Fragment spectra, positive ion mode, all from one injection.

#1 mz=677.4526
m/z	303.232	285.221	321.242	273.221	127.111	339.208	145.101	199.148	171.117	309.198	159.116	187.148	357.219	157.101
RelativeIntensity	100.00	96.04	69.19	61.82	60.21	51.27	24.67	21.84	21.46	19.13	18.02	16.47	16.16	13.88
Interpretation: Candidate ion formulas, none certain: C39H66O7P+ 0.59. If right, neutral C39H65O7P, [M+H]+. Under C39H66O7P+: peaks explained: 321.242 C20H33O3+, 303.232 C20H31O2+, 285.221 C20H29O+, 273.221 C19H29O+. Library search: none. tR 697 s.

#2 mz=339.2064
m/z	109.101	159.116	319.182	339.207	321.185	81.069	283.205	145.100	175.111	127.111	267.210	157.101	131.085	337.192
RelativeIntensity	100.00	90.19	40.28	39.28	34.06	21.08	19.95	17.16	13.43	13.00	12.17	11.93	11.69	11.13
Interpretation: By mass alone: 109.101 C8H13+, 81.069 C6H9+. No formula scored well. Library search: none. tR 720 s.

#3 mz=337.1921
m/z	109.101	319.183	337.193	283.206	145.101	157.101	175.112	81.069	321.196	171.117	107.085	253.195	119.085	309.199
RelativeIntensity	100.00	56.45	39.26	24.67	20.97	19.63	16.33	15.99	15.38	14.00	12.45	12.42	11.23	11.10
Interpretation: By mass alone: 119.085 C9H11+, 109.101 C8H13+, 107.085 C8H11+, 81.069 C6H9+. Candidate ion formulas, none certain: C20H30ClO2+ 0.46. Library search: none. tR 711 s.

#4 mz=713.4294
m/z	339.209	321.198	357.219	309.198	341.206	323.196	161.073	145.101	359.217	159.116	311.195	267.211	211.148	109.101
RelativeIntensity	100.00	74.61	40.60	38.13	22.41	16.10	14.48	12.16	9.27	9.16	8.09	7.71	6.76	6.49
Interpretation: By mass alone: 109.101 C8H13+. No formula scored well. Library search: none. tR 693 s.

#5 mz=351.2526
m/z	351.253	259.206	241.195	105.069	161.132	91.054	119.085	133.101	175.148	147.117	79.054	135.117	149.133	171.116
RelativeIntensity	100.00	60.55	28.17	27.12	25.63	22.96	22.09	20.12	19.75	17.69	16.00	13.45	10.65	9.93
annotation	C21H35O4+ precursor	C18H27O+ (loss of C3H8O3)	C18H25+	C8H9+	C12H17+	C7H7+	C9H11+	-	C13H19+	-	C6H7+	C10H15+	C11H17+	-
Interpretation: Likely formula C21H34O4 ([M+H]+, ion C21H35O4+). tR 710 s.

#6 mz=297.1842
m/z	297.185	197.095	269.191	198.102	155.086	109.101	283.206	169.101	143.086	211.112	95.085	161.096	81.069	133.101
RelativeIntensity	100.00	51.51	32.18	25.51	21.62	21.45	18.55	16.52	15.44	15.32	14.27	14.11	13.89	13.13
annotation	C20H25O2+ precursor	C14H13O+	-	-	C12H11+	C8H13+	-	-	-	-	C7H11+	C11H13O+	C6H9+	-
Interpretation: Ion formula probably C20H25O2+. Possibly formed in the source. tR 707 s.

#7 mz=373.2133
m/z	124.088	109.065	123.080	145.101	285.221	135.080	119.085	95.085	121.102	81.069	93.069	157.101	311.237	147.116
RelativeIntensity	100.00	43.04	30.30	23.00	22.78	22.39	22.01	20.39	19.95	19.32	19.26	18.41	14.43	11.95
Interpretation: By mass alone: 135.080 C9H11O+, 123.080 C8H11O+, 119.085 C9H11+, 109.065 C7H9O+, 95.085 C7H11+, 93.069 C7H9+, 81.069 C6H9+. No formula scored well. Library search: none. tR 706 s.

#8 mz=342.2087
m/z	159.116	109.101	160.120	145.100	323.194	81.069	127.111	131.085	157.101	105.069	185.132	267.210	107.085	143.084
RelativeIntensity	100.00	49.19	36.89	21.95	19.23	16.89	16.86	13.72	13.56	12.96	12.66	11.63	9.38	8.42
annotation	-	C8H13+	-	-	-	C6H9+	-	-	-	C8H9+	-	-	C8H11+	-
Interpretation: Ion formula probably C18H32NO3S+. tR 719 s.

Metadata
Sample origin: Dictyota pinnatifida
Instrument: impact II
Preparation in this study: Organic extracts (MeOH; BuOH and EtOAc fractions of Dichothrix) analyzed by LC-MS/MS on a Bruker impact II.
Data set: Sea Urchin Feeding studies
MassIVE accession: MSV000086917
